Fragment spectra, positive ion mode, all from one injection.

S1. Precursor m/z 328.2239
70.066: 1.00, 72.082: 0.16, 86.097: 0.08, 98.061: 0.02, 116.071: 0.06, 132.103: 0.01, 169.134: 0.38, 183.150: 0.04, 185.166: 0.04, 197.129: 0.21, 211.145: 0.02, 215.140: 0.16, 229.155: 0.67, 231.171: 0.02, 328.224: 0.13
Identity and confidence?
Tentatively Diprotin B, CC(C)CC(NC(=O)C1CCCN1C(=O)C(N)C(C)C)C(=O)O or a related isomer (C16H29N3O4, [M+H]+). Elutes at 156 s.
Candidates for C16H29N3O4 [M+H]+, with the chance of each: 0.30 Diprotin B, CC(C)CC(NC(=O)C1CCCN1C(=O)C(N)C(C)C)C(=O)O; 0.11 CCC(C)C(NC(=O)C1CCCN1C(=O)C(N)C(C)C)C(=O)O; 0.59 other
Peak assignments: 70.066 C4H8N+; 72.082 C4H10N+; 86.097 C5H12N+; 116.071 C5H10NO2+; 169.134 C9H17N2O+; 197.129 C10H17N2O2+; 215.140 C10H19N2O3+; 229.155 C11H21N2O3+ (C5H9NO lost); 328.224 C16H30N3O4+ (precursor)

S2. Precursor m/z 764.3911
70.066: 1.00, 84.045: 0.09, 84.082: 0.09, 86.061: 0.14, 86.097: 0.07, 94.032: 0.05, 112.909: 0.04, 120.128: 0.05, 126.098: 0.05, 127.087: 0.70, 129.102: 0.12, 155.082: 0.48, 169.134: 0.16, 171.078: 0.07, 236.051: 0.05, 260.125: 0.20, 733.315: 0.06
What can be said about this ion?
By mass alone: 169.134 C9H17N2O+, 155.082 C7H11N2O2+, 129.102 C6H13N2O+, 127.087 C6H11N2O+, 86.097 C5H12N+, 86.061 C4H8NO+, 84.082 C5H10N+, 84.045 C4H6NO+. Formula: undetermined. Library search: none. Elutes at 157 s.

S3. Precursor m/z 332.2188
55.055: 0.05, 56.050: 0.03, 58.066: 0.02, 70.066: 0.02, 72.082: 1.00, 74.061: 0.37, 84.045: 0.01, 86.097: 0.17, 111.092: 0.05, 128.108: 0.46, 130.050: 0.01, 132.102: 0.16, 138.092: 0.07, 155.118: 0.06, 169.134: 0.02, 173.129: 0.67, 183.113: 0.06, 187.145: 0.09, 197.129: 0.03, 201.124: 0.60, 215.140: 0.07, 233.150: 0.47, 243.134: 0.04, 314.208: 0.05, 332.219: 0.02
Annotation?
C15H30N3O5+; most likely C15H29N3O5 as [M+H]+. No structure assigned. Elutes at 157 s.
Candidates for C15H29N3O5 [M+H]+, with the chance of each: 0.16 Val-Thr-Leu, CC(C)CC(NC(=O)C(NC(=O)C(N)C(C)C)C(C)O)C(=O)O; 0.06 Val-Thr-Ile, CCC(C)C(NC(=O)C(NC(=O)C(N)C(C)C)C(C)O)C(=O)O; 0.78 other
Peak assignments: 55.055 C4H7+; 72.082 C4H10N+; 74.061 C3H8NO+; 86.097 C5H12N+; 111.092 C6H11N2+; 128.108 C7H14NO+; 132.102 C6H14NO2+; 138.092 C8H12NO+; 155.118 C8H15N2O+; 173.129 C8H17N2O2+; 183.113 C9H15N2O2+; 187.145 C9H19N2O2+; 201.124 C9H17N2O3+; 215.140 C10H19N2O3+; 233.150 C10H21N2O4+ (C5H9NO lost); 243.134 C11H19N2O4+ (C4H11NO lost); 314.208 C15H28N3O4+ (H2O lost); 332.219 C15H30N3O5+ (precursor)

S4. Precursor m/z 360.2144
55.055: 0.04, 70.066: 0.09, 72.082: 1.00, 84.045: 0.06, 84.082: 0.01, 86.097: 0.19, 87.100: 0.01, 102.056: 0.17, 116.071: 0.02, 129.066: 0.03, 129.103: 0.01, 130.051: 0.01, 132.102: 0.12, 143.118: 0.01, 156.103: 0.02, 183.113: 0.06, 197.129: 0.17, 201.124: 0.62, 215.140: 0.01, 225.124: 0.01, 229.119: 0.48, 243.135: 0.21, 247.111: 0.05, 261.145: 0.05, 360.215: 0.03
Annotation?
C16H30N3O6+; most likely C16H29N3O6 as [M+H]+. No structure assigned. Elutes at 157 s.
Candidates for C16H29N3O6 [M+H]+, with the chance of each: 0.07 Val-Glu-Ile, CCC(C)C(NC(=O)C(CCC(=O)O)NC(=O)C(N)C(C)C)C(=O)O; 0.03 Glu-Val-Ile, CCC(C)C(NC(=O)C(NC(=O)C(N)CCC(=O)O)C(C)C)C(=O)O; 0.90 other
Peak assignments: 55.055 C4H7+; 70.066 C4H8N+; 72.082 C4H10N+; 84.045 C4H6NO+; 86.097 C5H12N+; 102.056 C4H8NO2+; 132.102 C6H14NO2+; 183.113 C9H15N2O2+; 197.129 C10H17N2O2+; 201.124 C9H17N2O3+; 229.119 C10H17N2O4+; 243.135 C11H19N2O4+; 261.145 C11H21N2O5+ (C5H9NO lost); 360.215 C16H30N3O6+ (precursor)

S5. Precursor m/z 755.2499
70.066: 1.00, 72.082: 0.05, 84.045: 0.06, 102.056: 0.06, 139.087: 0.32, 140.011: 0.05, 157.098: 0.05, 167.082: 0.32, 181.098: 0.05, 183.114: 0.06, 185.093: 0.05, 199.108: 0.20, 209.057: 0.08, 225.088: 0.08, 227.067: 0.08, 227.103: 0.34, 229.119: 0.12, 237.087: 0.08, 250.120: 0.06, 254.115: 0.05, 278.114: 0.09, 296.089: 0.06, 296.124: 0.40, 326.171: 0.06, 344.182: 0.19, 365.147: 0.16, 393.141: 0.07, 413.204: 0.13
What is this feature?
Tentative composition C27H44N6O17P+. Elutes at 157 s.
Peak assignments: 70.066 C4H8N+; 72.082 C4H10N+; 84.045 C4H6NO+; 102.056 C4H8NO2+; 140.011 C2H7NO4P+; 157.098 C7H13N2O2+; 183.114 C9H15N2O2+; 225.088 C10H13N2O4+; 227.067 C9H11N2O5+; 229.119 C10H17N2O4+; 250.120 C12H16N3O3+; 254.115 C11H16N3O4+; 278.114 C13H16N3O4+

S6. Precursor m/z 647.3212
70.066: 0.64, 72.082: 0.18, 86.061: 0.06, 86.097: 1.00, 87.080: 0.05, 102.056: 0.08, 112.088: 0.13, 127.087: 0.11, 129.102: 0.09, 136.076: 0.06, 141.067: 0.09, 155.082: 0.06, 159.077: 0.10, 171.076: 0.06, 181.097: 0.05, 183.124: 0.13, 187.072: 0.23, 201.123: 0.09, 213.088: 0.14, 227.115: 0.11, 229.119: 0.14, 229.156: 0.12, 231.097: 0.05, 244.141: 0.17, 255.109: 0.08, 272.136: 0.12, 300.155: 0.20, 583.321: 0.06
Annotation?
Tentative composition C26H47N8O9S+. A better scan would help confirm this. Elutes at 158 s.
Peak assignments: 70.066 C4H8N+; 72.082 C4H10N+; 86.061 C4H8NO+; 86.097 C5H12N+; 102.056 C4H8NO2+; 112.088 C5H10N3+; 127.087 C6H11N2O+; 129.102 C6H13N2O+; 136.076 C8H10NO+; 141.067 C6H9N2O2+; 155.082 C7H11N2O2+; 159.077 C6H11N2O3+; 171.076 C7H11N2O3+; 181.097 C9H13N2O2+; 183.124 C8H15N4O+; 187.072 C7H11N2O4+; 201.123 C9H17N2O3+; 227.115 C9H15N4O3+; 229.119 C10H17N2O4+; 229.156 C11H21N2O3+; 244.141 C9H18N5O3+; 583.321 C25H43N8O8+ (CH4OS lost)

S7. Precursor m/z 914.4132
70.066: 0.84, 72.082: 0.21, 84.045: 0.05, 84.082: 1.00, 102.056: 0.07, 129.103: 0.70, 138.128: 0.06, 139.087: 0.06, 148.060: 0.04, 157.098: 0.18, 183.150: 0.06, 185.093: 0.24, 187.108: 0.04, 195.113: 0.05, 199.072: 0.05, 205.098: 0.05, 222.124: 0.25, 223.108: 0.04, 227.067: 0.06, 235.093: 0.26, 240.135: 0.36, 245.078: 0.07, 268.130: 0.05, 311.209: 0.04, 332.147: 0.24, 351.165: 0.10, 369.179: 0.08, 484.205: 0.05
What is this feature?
C38H60N9O17+; most likely C38H59N9O17 as [M+H]+. No structure assigned. Elutes at 158 s.
Candidates for C38H59N9O17 [M+H]+, with the chance of each: 0.12 CC(C)C(NC(=O)C(CC(=O)O)NC(=O)C(CCC(=O)O)NC(=O)C(CCCCN)NC(=O)C1CCC(=O)N1)C(=O)N1CCCC1C(=O)NC(CO)C(=O)NC(CCC(=O)O)C(=O)O (in silico); 0.88 other
Peak assignments: 70.066 C4H8N+; 72.082 C4H10N+; 84.045 C4H6NO+; 84.082 C5H10N+; 102.056 C4H8NO2+; 129.103 C6H13N2O+; 138.128 C9H16N+; 139.087 C7H11N2O+; 148.060 C5H10NO4+; 157.098 C7H13N2O2+; 183.150 C10H19N2O+; 185.093 C8H13N2O3+; 187.108 C8H15N2O3+; 195.113 C10H15N2O2+; 199.072 C8H11N2O4+; 205.098 C11H13N2O2+; 222.124 C11H16N3O2+; 223.108 C11H15N2O3+; 227.067 C9H11N2O5+; 235.093 C8H15N2O6+; 240.135 C11H18N3O3+; 245.078 C9H13N2O6+; 268.130 C12H18N3O4+

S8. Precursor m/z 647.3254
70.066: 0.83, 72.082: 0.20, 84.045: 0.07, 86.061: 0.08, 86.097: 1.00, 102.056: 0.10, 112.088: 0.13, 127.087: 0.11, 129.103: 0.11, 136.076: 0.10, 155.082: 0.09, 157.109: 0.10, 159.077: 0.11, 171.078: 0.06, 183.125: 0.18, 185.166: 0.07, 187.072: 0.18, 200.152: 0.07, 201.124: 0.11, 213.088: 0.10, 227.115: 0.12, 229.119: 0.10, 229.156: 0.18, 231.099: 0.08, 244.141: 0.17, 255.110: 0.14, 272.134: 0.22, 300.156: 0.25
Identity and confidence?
Tentative composition C27H47N6O12+. A better scan would help confirm this. Elutes at 158 s.
Peak assignments: 70.066 C4H8N+; 72.082 C4H10N+; 84.045 C4H6NO+; 86.061 C4H8NO+; 86.097 C5H12N+; 102.056 C4H8NO2+; 112.088 C5H10N3+; 127.087 C6H11N2O+; 129.103 C6H13N2O+; 136.076 C8H10NO+; 155.082 C7H11N2O2+; 157.109 C6H13N4O+; 159.077 C6H11N2O3+; 171.078 C7H11N2O3+; 183.125 C8H15N4O+; 185.166 C10H21N2O+; 200.152 C8H18N5O+; 201.124 C9H17N2O3+; 213.088 C9H13N2O4+; 227.115 C9H15N4O3+; 229.119 C10H17N2O4+; 229.156 C11H21N2O3+; 231.099 C9H15N2O5+; 244.141 C9H18N5O3+; 255.110 C10H15N4O4+; 272.134 C9H22NO8+; 300.156 C13H22N3O5+

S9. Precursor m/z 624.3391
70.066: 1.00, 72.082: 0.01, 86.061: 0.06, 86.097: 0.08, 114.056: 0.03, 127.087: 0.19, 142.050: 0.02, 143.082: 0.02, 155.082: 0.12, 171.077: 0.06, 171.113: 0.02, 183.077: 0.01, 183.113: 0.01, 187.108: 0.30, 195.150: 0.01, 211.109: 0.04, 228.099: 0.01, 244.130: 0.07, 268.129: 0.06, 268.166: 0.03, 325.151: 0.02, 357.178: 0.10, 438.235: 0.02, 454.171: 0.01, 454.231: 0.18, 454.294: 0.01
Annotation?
By mass alone: 171.077 C7H11N2O3+, 155.082 C7H11N2O2+, 127.087 C6H11N2O+, 86.097 C5H12N+, 86.061 C4H8NO+. Formula: undetermined. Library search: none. Elutes at 159 s.

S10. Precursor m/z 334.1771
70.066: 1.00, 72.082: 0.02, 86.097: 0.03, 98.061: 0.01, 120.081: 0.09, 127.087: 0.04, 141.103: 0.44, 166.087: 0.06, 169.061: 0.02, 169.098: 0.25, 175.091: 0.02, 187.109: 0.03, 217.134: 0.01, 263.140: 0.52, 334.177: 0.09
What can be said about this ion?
[M+H]+ of C17H23N3O4; probably Ala-Pro-Phe, CC(N)C(=O)N1CCCC1C(=O)NC(Cc1ccccc1)C(=O)O or a near isomer. Elutes at 159 s.
Candidates for C17H23N3O4 [M+H]+, with the chance of each: 0.73 Ala-Pro-Phe, CC(N)C(=O)N1CCCC1C(=O)NC(Cc1ccccc1)C(=O)O; 0.27 other
Peak assignments: 70.066 C4H8N+; 120.081 C8H10N+; 127.087 C6H11N2O+; 141.103 C7H13N2O+; 166.087 C9H12NO2+; 169.098 C8H13N2O2+; 263.140 C14H19N2O3+ (C3H5NO lost); 334.177 C17H24N3O4+ (precursor)

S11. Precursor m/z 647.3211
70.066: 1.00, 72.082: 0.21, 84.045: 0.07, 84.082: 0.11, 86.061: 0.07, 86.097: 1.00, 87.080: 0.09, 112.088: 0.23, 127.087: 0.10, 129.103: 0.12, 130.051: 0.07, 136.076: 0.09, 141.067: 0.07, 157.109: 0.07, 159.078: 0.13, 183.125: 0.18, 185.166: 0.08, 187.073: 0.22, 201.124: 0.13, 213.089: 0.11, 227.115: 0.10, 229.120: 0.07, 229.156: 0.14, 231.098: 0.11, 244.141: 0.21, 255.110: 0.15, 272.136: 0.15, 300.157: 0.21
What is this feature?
Tentative composition C26H47N8O9S+. A better scan would help confirm this. Elutes at 159 s.
Peak assignments: 70.066 C4H8N+; 72.082 C4H10N+; 84.045 C4H6NO+; 84.082 C5H10N+; 86.061 C4H8NO+; 86.097 C5H12N+; 87.080 C5H11O+; 112.088 C5H10N3+; 127.087 C6H11N2O+; 129.103 C6H13N2O+; 130.051 C5H8NO3+; 136.076 C8H10NO+; 141.067 C6H9N2O2+; 157.109 C6H13N4O+; 159.078 C6H11N2O3+; 183.125 C8H15N4O+; 185.166 C10H21N2O+; 201.124 C9H17N2O3+; 227.115 C9H15N4O3+; 229.156 C11H21N2O3+; 231.098 C9H15N2O5+; 244.141 C9H18N5O3+; 272.136 C10H18N5O4+

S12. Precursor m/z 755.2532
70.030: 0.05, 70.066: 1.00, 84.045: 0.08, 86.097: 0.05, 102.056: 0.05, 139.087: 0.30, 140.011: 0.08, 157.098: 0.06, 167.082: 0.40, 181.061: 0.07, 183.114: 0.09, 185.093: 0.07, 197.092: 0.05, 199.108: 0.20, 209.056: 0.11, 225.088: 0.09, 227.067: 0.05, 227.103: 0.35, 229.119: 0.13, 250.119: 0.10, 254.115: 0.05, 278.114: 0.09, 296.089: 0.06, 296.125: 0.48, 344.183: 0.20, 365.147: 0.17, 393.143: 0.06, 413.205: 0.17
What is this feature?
Tentative composition C27H44N6O17P+. Elutes at 160 s.
Peak assignments: 70.030 C3H4NO+; 70.066 C4H8N+; 84.045 C4H6NO+; 86.097 C5H12N+; 102.056 C4H8NO2+; 183.114 C9H15N2O2+; 250.119 C12H16N3O3+; 254.115 C11H16N3O4+; 278.114 C13H16N3O4+; 296.089 C12H14N3O6+; 296.125 C13H18N3O5+; 344.183 C15H26N3O6+

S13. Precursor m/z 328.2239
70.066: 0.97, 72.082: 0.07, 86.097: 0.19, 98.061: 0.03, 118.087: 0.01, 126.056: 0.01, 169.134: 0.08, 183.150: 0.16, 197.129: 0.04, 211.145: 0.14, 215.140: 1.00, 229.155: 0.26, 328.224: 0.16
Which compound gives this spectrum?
Tentatively CCC(C)C(NC(=O)C1CCCN1C(=O)C(N)C(C)C)C(=O)O or a related isomer (C16H29N3O4, [M+H]+). Elutes at 162 s.
Candidates for C16H29N3O4 [M+H]+, with the chance of each: 0.28 Ile-Pro-Val, CCC(C)C(N)C(=O)N1CCCC1C(=O)NC(C(=O)O)C(C)C; 0.10 Leu-Pro-Val, CC(C)CC(N)C(=O)N1CCCC1C(=O)NC(C(=O)O)C(C)C; 0.03 CCC(C)C(NC(=O)C1CCCN1C(=O)C(N)C(C)C)C(=O)O; 0.59 other
Peak assignments: 70.066 C4H8N+; 72.082 C4H10N+; 86.097 C5H12N+; 169.134 C9H17N2O+; 183.150 C10H19N2O+; 197.129 C10H17N2O2+; 211.145 C11H19N2O2+; 215.140 C10H19N2O3+; 229.155 C11H21N2O3+ (C5H9NO lost); 328.224 C16H30N3O4+ (precursor)

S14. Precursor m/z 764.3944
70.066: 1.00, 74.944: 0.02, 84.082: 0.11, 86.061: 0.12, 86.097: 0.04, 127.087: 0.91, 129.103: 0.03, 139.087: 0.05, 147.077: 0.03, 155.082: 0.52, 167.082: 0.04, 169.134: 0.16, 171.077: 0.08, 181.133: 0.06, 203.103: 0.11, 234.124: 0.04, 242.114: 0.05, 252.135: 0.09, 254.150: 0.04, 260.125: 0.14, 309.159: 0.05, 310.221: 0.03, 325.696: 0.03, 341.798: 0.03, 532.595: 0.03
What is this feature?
Tentative composition C34H54N9O11+. Elutes at 162 s.
Peak assignments: 70.066 C4H8N+; 84.082 C5H10N+; 86.061 C4H8NO+; 127.087 C6H11N2O+; 139.087 C7H11N2O+; 155.082 C7H11N2O2+; 169.134 C9H17N2O+; 171.077 C7H11N2O3+; 181.133 C10H17N2O+; 203.103 C8H15N2O4+; 234.124 C12H16N3O2+; 242.114 C10H16N3O4+; 252.135 C12H18N3O3+; 260.125 C10H18N3O5+; 309.159 C15H17N8+

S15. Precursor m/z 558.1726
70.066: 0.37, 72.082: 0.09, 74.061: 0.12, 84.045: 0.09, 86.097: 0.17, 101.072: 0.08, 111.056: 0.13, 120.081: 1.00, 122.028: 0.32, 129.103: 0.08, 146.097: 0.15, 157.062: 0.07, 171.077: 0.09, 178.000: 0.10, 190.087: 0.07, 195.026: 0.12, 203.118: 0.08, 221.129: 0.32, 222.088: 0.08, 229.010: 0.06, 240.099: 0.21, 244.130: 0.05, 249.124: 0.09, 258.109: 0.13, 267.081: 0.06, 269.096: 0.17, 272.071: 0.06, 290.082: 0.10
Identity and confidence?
C22H32N5O8S2+; most likely C22H31N5O8S2 as [M+H]+. No structure assigned. Elutes at 162 s.
Candidates for C22H31N5O8S2 [M+H]+, with the chance of each: 0.10 CC(O)C1NC(=O)C(CO)NC(=O)C(N)CSSCC(C(=O)O)NC(=O)C(Cc2ccccc2)NC1=O (in silico); 0.90 other
Peak assignments: 70.066 C4H8N+; 72.082 C4H10N+; 74.061 C3H8NO+; 84.045 C4H6NO+; 86.097 C5H12N+; 101.072 C4H9N2O+; 111.056 C5H7N2O+; 120.081 C8H10N+; 122.028 C3H8NO2S+; 129.103 C6H13N2O+; 146.097 C10H12N+; 157.062 C6H9N2O3+; 171.077 C7H11N2O3+; 190.087 C11H12NO2+; 203.118 C12H15N2O+; 221.129 C12H17N2O2+; 222.088 C10H12N3O3+; 240.099 C10H14N3O4+; 244.130 C10H18N3O4+; 249.124 C13H17N2O3+; 258.109 C10H16N3O5+; 272.071 C10H14N3O4S+

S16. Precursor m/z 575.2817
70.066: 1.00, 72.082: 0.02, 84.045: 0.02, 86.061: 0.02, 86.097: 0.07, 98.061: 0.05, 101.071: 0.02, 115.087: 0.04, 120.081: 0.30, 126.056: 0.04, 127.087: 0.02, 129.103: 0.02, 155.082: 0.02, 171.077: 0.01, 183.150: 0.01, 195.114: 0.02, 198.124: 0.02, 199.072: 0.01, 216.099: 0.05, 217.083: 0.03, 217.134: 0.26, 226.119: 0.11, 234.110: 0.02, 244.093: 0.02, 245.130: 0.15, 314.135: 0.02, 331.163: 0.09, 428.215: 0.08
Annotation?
[M+H]+ of C27H38N6O8; probably NC(=O)CCC(NC(=O)C1CCCN1C(=O)C1CCCN1C(=O)C(N)Cc1ccccc1)C(=O)NC(CO)C(=O)O or a near isomer. Class: Polypeptides. Elutes at 163 s.
Candidates for C27H38N6O8 [M+H]+, with the chance of each: 0.73 NC(=O)CCC(NC(=O)C1CCCN1C(=O)C1CCCN1C(=O)C(N)Cc1ccccc1)C(=O)NC(CO)C(=O)O; 0.27 other
Peak assignments: 70.066 C4H8N+; 86.097 C5H12N+; 98.061 C5H8NO+; 120.081 C8H10N+; 126.056 C6H8NO2+; 216.099 C8H14N3O4+; 217.134 C13H17N2O+; 226.119 C10H16N3O3+; 245.130 C14H17N2O2+; 331.163 C13H23N4O6+; 428.215 C18H30N5O7+

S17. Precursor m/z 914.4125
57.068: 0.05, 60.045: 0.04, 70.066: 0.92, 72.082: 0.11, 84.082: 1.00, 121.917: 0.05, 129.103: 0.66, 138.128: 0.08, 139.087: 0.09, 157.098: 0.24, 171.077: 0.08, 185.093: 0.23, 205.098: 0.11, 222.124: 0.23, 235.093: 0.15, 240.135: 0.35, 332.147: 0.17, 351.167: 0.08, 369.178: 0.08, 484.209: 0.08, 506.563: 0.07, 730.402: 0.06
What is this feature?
C38H60N9O17+; most likely C38H59N9O17 as [M+H]+. No structure assigned. Elutes at 164 s.
Candidates for C38H59N9O17 [M+H]+, with the chance of each: 0.12 CC(C)C(NC(=O)C(CC(=O)O)NC(=O)C(CCC(=O)O)NC(=O)C(CCCCN)NC(=O)C1CCC(=O)N1)C(=O)N1CCCC1C(=O)NC(CO)C(=O)NC(CCC(=O)O)C(=O)O (in silico); 0.88 other
Peak assignments: 60.045 C2H6NO+; 70.066 C4H8N+; 72.082 C4H10N+; 84.082 C5H10N+; 129.103 C6H13N2O+; 138.128 C9H16N+; 139.087 C7H11N2O+; 157.098 C7H13N2O2+; 171.077 C7H11N2O3+; 185.093 C8H13N2O3+; 205.098 C11H13N2O2+; 222.124 C11H16N3O2+; 235.093 C8H15N2O6+; 240.135 C11H18N3O3+

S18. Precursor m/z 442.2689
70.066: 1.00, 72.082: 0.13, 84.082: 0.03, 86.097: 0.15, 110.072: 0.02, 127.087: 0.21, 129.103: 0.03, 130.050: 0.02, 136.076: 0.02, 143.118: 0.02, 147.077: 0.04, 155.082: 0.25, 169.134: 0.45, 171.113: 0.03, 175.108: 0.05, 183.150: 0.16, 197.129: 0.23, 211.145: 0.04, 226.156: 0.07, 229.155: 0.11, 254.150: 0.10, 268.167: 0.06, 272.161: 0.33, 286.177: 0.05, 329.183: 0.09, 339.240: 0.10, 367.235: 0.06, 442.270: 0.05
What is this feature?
Tentatively CCC(C)C(N)C(=O)N1CCCC1C(=O)NCC(=O)NC(C(=O)NCC(=O)O)C(C)C or a related isomer (C20H35N5O6, [M+H]+). Class: Polypeptides. Elutes at 164 s.
Peak assignments: 70.066 C4H8N+; 72.082 C4H10N+; 86.097 C5H12N+; 127.087 C6H11N2O+; 155.082 C7H11N2O2+; 169.134 C9H17N2O+; 175.108 C7H15N2O3+; 183.150 C10H19N2O+; 197.129 C10H17N2O2+; 226.156 C11H20N3O2+; 229.155 C11H21N2O3+; 254.150 C12H20N3O3+; 268.167 C13H22N3O3+; 272.161 C12H22N3O4+; 286.177 C13H24N3O4+; 329.183 C14H25N4O5+; 339.240 C17H31N4O3+; 367.235 C18H31N4O4+ (C2H5NO2 lost); 442.270 C20H36N5O6+ (precursor)

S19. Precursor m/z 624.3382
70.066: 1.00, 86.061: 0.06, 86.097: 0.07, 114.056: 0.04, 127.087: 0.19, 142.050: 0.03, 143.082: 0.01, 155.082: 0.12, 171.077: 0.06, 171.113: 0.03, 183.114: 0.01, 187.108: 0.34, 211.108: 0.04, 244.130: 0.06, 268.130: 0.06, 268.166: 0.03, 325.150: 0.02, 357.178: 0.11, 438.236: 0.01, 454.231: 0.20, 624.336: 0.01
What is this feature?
By mass alone: 171.077 C7H11N2O3+, 155.082 C7H11N2O2+, 127.087 C6H11N2O+, 86.097 C5H12N+, 86.061 C4H8NO+, 70.066 C4H8N+. Formula: undetermined. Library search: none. Elutes at 164 s.

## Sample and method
Species: Bifidobacterium longum
Instrument: Q Exactive
Study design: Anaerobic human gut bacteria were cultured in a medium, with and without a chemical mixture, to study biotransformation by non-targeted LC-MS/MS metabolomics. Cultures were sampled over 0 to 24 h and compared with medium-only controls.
Run details: method: C18 reverse phase, positive ESI, Q Exactive; strain: ATCC 15697; treatment: chemical mixture added; extract: methanol-water 1:1; time: 24 h
Data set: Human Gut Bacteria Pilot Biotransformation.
Tags: biotransformation, hamburger
Accession: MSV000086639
